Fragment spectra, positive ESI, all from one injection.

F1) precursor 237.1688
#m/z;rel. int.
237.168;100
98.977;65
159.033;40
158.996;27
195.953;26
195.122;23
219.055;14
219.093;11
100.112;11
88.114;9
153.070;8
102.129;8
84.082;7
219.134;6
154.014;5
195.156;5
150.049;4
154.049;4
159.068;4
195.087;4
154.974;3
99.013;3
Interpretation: Mass differences fit C3H6 to 195.122. Small ions: 100.112 C6H14N+. Eluted at 924 s.

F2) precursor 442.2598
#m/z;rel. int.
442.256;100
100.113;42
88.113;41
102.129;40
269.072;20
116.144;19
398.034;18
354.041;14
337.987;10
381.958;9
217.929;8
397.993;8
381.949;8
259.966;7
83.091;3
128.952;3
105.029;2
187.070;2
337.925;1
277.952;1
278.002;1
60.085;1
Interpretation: Small ions: 116.144 C7H18N+, 100.113 C6H14N+, 88.113 C5H14N+. Eluted at 1064 s.

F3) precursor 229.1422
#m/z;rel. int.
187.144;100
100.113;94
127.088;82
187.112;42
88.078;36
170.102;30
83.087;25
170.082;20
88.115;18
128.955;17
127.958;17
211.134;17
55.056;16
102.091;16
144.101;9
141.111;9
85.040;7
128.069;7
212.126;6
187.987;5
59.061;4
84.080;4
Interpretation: Small ions: 170.082 C8H12NO3+, 100.113 C6H14N+. Eluted at 1076 s.

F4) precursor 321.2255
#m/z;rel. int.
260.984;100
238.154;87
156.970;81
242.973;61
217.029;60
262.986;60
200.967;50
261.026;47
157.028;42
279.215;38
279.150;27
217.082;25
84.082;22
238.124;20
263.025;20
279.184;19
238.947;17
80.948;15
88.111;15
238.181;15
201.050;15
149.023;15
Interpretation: Mass differences fit C2H2O to 279.215. Eluted at 1011 s.

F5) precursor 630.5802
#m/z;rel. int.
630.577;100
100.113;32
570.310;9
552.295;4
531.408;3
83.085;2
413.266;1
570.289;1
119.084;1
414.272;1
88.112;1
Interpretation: Formula candidates: C41H76NO3+ (score 0.56, explains 42%). If C41H76NO3+: main product ions: 100.113 C6H14N+, 83.085 C6H11+. Eluted at 844 s.

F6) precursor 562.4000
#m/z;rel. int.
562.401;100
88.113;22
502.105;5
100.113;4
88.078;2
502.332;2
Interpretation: Small ions: 100.113 C6H14N+, 88.113 C5H14N+. Eluted at 1056 s.

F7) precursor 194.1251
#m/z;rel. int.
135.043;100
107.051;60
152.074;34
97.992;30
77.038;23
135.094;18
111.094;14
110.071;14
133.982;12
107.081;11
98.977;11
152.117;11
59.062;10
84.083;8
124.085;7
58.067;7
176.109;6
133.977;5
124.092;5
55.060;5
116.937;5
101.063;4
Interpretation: Small ions: 107.081 C3H11N2O2+. Eluted at 700 s.

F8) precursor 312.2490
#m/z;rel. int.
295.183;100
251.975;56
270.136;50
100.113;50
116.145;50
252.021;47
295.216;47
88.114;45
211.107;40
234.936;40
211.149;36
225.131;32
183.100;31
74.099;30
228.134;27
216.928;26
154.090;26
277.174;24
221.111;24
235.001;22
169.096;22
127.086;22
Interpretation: Small ions: 100.113 C6H14N+. Eluted at 851 s.

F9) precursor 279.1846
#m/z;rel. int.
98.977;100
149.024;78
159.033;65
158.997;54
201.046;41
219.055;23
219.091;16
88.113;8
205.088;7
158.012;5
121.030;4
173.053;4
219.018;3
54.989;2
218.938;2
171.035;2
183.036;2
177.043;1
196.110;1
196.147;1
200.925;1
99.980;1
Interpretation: Reads as calcium adduct ion (CaC12H31O4+). (p = 0.51). Eluted at 903 s.

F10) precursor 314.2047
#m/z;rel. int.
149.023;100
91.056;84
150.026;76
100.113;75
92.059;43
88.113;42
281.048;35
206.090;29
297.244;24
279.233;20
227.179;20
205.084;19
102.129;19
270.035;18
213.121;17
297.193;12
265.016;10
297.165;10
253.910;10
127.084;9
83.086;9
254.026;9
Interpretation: Small ions: 100.113 C6H14N+, 83.086 C6H11+. Eluted at 1034 s.

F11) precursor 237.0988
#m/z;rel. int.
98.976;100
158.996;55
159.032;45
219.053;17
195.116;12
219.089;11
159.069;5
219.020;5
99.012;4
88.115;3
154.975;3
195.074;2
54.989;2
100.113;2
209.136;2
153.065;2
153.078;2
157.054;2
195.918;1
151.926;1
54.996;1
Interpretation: Likely metal adduct ion. (p = 0.64). Eluted at 1108 s.

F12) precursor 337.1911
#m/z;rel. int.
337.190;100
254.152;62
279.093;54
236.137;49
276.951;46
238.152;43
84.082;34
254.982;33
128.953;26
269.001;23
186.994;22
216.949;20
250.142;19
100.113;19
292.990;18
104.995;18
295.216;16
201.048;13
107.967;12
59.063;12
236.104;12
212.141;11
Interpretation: Small ions: 84.082 C5H10N+. Possible markers: 84.082 (lysine or pipecolate immonium). Eluted at 912 s.

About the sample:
Source: Homo sapiens
Sample metadata: clinical group: healthy control; material: plasma; method: reversed-phase LC-MS, positive mode, QTOF; treatment: rest
Dataset: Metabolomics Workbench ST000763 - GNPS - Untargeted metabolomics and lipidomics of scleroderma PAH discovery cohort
